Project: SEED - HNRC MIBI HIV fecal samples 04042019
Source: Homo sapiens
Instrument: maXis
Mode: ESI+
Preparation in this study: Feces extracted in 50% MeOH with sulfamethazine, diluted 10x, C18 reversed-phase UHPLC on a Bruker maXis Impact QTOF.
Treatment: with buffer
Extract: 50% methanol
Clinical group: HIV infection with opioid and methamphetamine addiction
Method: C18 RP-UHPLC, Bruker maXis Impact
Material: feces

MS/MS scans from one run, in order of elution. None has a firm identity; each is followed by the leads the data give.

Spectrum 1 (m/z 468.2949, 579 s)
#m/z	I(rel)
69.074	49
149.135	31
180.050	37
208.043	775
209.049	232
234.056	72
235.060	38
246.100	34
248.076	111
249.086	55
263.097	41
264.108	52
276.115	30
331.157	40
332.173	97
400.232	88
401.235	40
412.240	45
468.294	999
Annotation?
Ranked ion formulas (unconfirmed): C23H43NNaO7+ (score 0.30, explains 72%). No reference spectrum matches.

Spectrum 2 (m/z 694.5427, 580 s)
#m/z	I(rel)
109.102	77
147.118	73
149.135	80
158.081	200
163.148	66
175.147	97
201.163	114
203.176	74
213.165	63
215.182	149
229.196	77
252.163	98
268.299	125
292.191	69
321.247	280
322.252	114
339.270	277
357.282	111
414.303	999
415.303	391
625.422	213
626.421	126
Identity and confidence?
Fragments with one fitting formula: 147.118 C11H15+, 109.102 C8H13+. No confident formula. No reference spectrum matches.

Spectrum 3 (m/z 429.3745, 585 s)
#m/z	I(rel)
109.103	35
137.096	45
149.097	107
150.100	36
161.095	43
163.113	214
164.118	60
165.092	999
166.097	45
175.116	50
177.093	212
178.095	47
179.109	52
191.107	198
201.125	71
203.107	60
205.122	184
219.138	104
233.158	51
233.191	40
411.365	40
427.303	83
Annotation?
Ion C29H49O2+, likely [M+H]+ of C29H48O2; structure open. Likely class: Prenol lipids. This scan alone may not settle the call.
Peak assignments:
- 149.097: C10H13O+
- 163.113: C11H15O+
- 165.092: C10H13O2+
- 177.093: C11H13O2+
- 191.107: C12H15O2+
- 233.191: C16H25O+ loss of C13H24O
- 411.365: C29H47O+ loss of H2O
Candidates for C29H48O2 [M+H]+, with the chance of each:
- 0.20 Cc1c(C)c2c(c(C)c1O)CCC(C)(C=CCC(C)CCCC(C)CCCC(C)C)O2
- 0.03 Cc1c(C)c2c(c(C)c1O)CCC(C)(CCCC(C)CCCC(C)CCC1CC1C)O2
- 0.03 C=C(C)C(CCC(C)CCCC(C)C)CCC1(C)CCc2c(C)c(O)c(C)c(C)c2O1
- 0.74 not listed

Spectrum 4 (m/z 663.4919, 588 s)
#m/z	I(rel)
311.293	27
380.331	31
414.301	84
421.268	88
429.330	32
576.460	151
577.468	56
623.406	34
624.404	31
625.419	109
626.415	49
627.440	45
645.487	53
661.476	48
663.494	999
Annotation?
Ion formula C36H68N2NaO7+; adduct and structure open. This scan alone may not settle the call.

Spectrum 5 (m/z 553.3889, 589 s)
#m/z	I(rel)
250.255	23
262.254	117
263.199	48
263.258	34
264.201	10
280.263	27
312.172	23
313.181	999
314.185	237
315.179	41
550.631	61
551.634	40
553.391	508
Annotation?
Ion formula C30H58NaO5S+; adduct and structure open. This ion alone may not settle the call.

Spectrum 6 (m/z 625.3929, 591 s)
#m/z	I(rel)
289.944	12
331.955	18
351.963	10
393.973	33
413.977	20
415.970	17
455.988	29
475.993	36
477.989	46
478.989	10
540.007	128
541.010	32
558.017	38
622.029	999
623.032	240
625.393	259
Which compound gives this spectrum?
Ion formula C32H58NaO10+; adduct and structure open. This ion alone may not settle the call. Much of the strong signal is not assigned to this ion.

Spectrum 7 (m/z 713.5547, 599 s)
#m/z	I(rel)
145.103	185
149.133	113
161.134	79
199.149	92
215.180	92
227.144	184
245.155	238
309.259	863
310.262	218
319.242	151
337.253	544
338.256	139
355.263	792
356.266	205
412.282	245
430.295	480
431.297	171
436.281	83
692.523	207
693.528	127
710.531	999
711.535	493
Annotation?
Fragments with one fitting formula: 161.134 C12H17+, 149.133 C11H17+, 145.103 C11H13+. No confident formula. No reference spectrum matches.

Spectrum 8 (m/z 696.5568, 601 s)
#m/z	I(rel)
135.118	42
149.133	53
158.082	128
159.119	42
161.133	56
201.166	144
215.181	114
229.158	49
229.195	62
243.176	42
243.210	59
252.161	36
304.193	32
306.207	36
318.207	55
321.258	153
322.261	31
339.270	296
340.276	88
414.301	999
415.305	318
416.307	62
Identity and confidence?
Ion formula probably C44H74NO5+. This ion alone may not settle the call.

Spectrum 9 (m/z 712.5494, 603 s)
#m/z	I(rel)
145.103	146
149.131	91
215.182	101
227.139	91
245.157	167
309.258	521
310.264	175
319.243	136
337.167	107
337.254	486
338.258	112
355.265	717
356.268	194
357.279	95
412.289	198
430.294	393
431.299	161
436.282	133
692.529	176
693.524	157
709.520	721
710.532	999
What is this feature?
Ion formula probably C44H74NO6+. This scan alone may not settle the call.

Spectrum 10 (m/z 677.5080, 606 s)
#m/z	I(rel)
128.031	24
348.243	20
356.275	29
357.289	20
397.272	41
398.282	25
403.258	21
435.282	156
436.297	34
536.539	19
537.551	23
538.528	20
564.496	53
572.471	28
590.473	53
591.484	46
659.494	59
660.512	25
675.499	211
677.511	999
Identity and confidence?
Ion formula C37H70N2NaO7+; adduct and structure open. This scan alone may not settle the call.

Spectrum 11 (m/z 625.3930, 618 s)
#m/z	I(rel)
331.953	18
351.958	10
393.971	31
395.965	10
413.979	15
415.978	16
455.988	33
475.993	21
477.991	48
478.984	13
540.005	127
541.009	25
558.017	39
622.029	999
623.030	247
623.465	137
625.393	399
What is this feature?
Ion formula probably C32H58NaO10+. This ion alone may not settle the call. Much of the strong signal is not assigned to this ion.

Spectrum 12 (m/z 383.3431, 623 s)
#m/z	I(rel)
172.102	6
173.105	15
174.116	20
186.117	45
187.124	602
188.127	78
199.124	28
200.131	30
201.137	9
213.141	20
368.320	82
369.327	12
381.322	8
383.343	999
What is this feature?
Ion formula probably C26H43N2+.
Peak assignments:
- 187.124: C12H15N2+ loss of C14H28
- 199.124: C13H15N2+ loss of C13H28
- 368.320: C25H40N2+•
- 383.343: C26H43N2+ (precursor)

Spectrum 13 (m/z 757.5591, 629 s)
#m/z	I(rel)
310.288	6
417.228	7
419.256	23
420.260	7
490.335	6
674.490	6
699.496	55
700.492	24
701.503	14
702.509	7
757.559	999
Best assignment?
Ranked ion formulas (unconfirmed): C41H77N2O10+ (score 0.12, explains 93%). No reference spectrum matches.

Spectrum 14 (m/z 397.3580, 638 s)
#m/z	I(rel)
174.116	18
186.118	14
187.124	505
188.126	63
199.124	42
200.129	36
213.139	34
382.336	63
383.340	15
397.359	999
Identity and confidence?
Ranked ion formulas (unconfirmed): C27H45N2+ (score 0.46, explains 74%). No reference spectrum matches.

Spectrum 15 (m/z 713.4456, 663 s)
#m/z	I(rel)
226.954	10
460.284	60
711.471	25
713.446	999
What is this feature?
Ion C36H66NaO12+, likely [M+Na]+ of C36H66O12; structure open. This ion alone may not settle the call.

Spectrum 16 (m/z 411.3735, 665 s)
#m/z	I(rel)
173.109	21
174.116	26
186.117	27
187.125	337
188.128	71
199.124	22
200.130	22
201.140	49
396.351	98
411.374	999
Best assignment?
Fragments with one fitting formula: 173.109 C11H13N2+. Ranked ion formulas (unconfirmed): C28H47N2+ (score 0.38, explains 81%). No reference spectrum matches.

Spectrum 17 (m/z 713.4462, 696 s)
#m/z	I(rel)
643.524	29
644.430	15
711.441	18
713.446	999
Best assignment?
Ion formula probably C36H66NaO12+. This ion alone may not settle the call.

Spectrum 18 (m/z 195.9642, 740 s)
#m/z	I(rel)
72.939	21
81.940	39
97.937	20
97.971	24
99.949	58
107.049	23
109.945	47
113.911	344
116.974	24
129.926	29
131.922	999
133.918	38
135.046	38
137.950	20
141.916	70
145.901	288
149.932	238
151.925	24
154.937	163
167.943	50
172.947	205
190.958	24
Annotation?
Likely inorganic or metal-containing ion.

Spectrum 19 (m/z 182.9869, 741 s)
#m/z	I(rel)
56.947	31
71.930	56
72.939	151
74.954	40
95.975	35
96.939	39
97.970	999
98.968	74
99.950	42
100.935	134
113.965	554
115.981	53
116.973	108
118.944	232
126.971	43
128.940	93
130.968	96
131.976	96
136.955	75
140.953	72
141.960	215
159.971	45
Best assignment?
Likely inorganic or metal-containing ion.
